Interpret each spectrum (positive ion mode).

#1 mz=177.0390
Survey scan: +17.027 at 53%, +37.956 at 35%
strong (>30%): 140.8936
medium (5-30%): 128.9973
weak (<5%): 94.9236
The ion is C6H9O6+. This scan alone may not settle the call. Much of the strong signal is not assigned to this ion. Eluted at 18.5 min. Collision energy 35.

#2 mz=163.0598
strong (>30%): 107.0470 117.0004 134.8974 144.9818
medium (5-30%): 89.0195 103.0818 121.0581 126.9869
Ion formula probably C6H11O5+. Another ion of the same compound would help confirm this. Much of the strong signal is not assigned to this ion. The spectrum may be mixed. Eluted at 18.7 min. Collision energy 35.

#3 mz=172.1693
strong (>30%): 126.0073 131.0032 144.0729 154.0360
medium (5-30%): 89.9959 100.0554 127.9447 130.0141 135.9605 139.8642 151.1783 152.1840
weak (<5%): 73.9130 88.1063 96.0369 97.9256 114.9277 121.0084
Ion formula probably C10H22NO+. Much of the strong signal is not assigned to this ion. The spectrum may be mixed. Eluted at 18.8 min. Collision energy 35.

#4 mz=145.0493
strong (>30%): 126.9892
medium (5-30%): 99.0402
The ion is C6H9O4+. This scan alone may not settle the call. Much of the strong signal is not assigned to this ion. Eluted at 18.9 min. Collision energy 35.

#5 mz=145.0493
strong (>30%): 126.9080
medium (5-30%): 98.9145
The ion is C6H9O4+. This scan alone may not settle the call. Much of the strong signal is not assigned to this ion. Eluted at 18.9 min. Collision energy 35.

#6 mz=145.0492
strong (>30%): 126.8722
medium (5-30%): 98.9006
The ion is C6H9O4+. This scan alone may not settle the call. Much of the strong signal is not assigned to this ion. Eluted at 19.0 min. Collision energy 35.

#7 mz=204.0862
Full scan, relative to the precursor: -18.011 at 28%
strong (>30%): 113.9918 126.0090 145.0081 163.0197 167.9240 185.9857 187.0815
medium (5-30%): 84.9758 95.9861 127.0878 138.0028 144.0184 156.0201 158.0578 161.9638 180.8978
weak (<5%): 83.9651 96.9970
The ion is C8H14NO5+. This scan alone may not settle the call. Much of the strong signal is not assigned to this ion. Eluted at 19.2 min. Collision energy 35.

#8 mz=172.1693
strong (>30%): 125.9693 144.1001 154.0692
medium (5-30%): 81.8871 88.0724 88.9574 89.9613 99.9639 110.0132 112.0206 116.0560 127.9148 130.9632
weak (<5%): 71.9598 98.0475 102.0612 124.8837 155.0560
Ion formula probably C10H22NO+. Much of the strong signal is not assigned to this ion. The spectrum may be mixed. Eluted at 19.3 min. Collision energy 35.

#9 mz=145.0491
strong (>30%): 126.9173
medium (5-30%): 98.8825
Ion formula probably C6H9O4+. This scan alone may not settle the call. Much of the strong signal is not assigned to this ion. Eluted at 19.4 min. Collision energy 35.

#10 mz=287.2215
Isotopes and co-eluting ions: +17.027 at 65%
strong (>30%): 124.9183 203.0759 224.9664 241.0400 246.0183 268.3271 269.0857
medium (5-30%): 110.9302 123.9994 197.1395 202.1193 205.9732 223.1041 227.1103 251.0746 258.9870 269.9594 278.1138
Ion formula probably C16H31O4+. Much of the strong signal is not assigned to this ion. Eluted at 19.4 min. Collision energy 35.

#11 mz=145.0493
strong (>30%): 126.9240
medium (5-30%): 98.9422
The ion is C6H9O4+. This scan alone may not settle the call. Much of the strong signal is not assigned to this ion. The spectrum may be mixed. Eluted at 19.4 min. Collision energy 35.

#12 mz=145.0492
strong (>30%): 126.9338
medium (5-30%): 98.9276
Ion formula probably C6H9O4+. Another ion of the same compound would help confirm this. Much of the strong signal is not assigned to this ion. Eluted at 19.4 min. Collision energy 35.

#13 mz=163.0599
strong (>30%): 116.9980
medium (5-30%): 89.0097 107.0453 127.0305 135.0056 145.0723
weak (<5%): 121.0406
Ion formula probably C6H11O5+. Much of the strong signal is not assigned to this ion. The spectrum may be mixed. Eluted at 19.5 min. Collision energy 35.

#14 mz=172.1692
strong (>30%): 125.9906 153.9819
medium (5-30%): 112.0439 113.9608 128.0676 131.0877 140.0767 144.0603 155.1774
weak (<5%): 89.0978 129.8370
Ion formula probably C10H22NO+. Much of the strong signal is not assigned to this ion. Eluted at 19.7 min. Collision energy 35.

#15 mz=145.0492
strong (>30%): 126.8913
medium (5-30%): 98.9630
The ion is C6H9O4+. This scan alone may not settle the call. Much of the strong signal is not assigned to this ion. The spectrum may be mixed. Eluted at 19.8 min. Collision energy 35.

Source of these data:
Listed for the study as a whole: Petroselinum crispum, blank sample
MS platform: LTQ-FT (Thermo Fisher Scientific)
Run details: organism: Petroselinum crispum; tissue: shoot; treatment: greenhouse grown, 34S labeled; cultivar: Paramount
Project: LC-MS analysis of parsley
